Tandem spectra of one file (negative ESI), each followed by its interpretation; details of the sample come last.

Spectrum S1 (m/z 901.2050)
87.009,213[C3H3O3-] 109.030,208[C6H5O2-] 112.988,515[C4HO4-] 133.030,765[C8H5O2-] 134.038,318[C8H6O2-•] 135.045,1000[C8H7O2-] 137.024,200[C7H5O3-] 149.009,407[C4H5O6-] 161.024,445[C9H5O3-] 163.040,146[C9H7O3-] 177.019,349[C9H5O4-] 178.027,198[C9H6O4-•] 179.035,427[C9H7O4-] 219.030,397[C11H7O5-] 269.082,311[C16H13O4-] 293.030,764[C13H9O8-] 563.176,409[C27H31O13-] 607.167,380[C28H31O15-]
Best ion formula, uncertain: C41H41O23-. (p = 0.81). Collision energy 27.5.

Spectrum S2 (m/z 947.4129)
71.014,526[C3H3O2-] 73.029,324[C3H5O2-] 83.014,33 85.030,173[C4H5O2-] 87.009,31 89.025,312[C3H5O3-] 95.014,40[C5H3O2-] 101.024,376[C4H5O3-] 113.025,263[C5H5O3-] 119.035,121[C4H7O4-] 143.035,35 161.045,160[C6H9O5-] 179.056,51[C6H11O6-] 189.129,222[C13H17O-] 342.990,32 369.193,167[C19H29O7-] 387.202,386[C19H31O8-] 429.213,1000[C21H33O9-]
Best ion formula, uncertain: C44H67O22-. (p = 0.81). Collision energy 27.5.

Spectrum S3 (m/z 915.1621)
72.993,53[C2HO3-] 87.009,136[C3H3O3-] 112.988,94[C4HO4-] 119.050,60[C8H7O-] 134.037,31 135.045,658[C8H7O2-] 145.029,40[C9H5O2-] 147.045,32 149.009,1000[C4H5O6-] 161.024,54[C9H5O3-] 163.040,62[C9H7O3-] 179.035,789[C9H7O4-] 203.035,64[C11H7O4-] 219.030,84[C11H7O5-] 277.035,70[C13H9O7-] 293.030,226[C13H9O8-] 311.041,762[C13H11O9-] 473.073,31
Best ion formula, uncertain: C44H35O22-. (p = 0.85). Collision energy 27.5.

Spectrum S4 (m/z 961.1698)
72.993,54[C2HO3-] 87.009,164[C3H3O3-] 105.035,64[C7H5O-] 112.988,456[C4HO4-] 133.030,319[C8H5O2-] 134.038,70 135.045,765[C8H7O2-] 149.009,1000[C4H5O6-] 161.025,78[C9H5O3-] 175.040,38 177.019,116[C9H5O4-] 179.035,889[C9H7O4-] 191.035,43[C10H7O4-] 193.051,45[C10H9O4-] 219.030,133[C11H7O5-] 293.030,273[C13H9O8-] 311.041,808[C13H11O9-] 473.072,53[C22H17O12-]
Best ion formula, uncertain: C45H37O24-. (p = 0.59). Collision energy 27.5.

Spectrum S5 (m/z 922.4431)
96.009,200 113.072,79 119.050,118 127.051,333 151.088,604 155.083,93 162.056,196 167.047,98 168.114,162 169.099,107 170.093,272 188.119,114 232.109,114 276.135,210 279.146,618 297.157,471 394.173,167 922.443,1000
Low-mass fragments fit 170.093 C7H12N3O2-, 169.099 C8H13N2O2-, 168.114 C8H14N3O-, 155.083 C7H11N2O2-, 151.088 C8H11N2O-, 127.051 C5H7N2O2-, 113.072 C5H9N2O-, 96.009 C4H2NO2-. Formula: undetermined. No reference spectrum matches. Collision energy 27.5.

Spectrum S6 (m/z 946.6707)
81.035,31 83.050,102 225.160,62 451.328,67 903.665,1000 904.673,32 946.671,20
Losses from the precursor: HNCO to 903.665. Low-mass fragments fit 83.050 C5H7O-. Formula: undetermined. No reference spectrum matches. Collision energy 27.5.

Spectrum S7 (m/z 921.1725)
72.993,56[C2HO3-] 87.009,133[C3H3O3-] 103.004,36 112.988,122[C4HO4-] 133.029,55[C8H5O2-] 134.038,33 135.045,748[C8H7O2-] 149.009,1000[C4H5O6-] 161.025,60[C9H5O3-] 163.040,43[C9H7O3-] 179.035,793[C9H7O4-] 219.029,93 277.036,49[C13H9O7-] 293.030,223[C13H9O8-] 311.041,690[C13H11O9-] 327.051,44[C17H11O7-] 447.093,65[C21H19O11-] 473.071,46
Best ion formula, uncertain: C43H37O23-. (p = 0.74). Collision energy 27.5.

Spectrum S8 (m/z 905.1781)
87.009,134[C3H3O3-] 112.988,352[C4HO4-] 119.050,443[C8H7O-] 133.030,107[C8H5O2-] 135.045,710[C8H7O2-] 145.030,135[C9H5O2-] 147.045,94[C9H7O2-] 161.024,161[C9H5O3-] 163.040,953[C9H7O3-] 179.035,568[C9H7O4-] 203.035,249[C11H7O4-] 219.030,305[C11H7O5-] 277.035,502[C13H9O7-] 293.030,576[C13H9O8-] 295.046,1000[C13H11O8-] 327.051,123[C17H11O7-] 357.061,95 447.094,246[C21H19O11-]
Best ion formula, uncertain: C43H37O22-. (p = 0.59). Collision energy 27.5.

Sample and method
Species named by the depositors: Sagittaria trifolia
MS platform: Q Exactive
Data set: Reference metabolome of Sagittaria trifolia, several tissues, redundant spectra removed
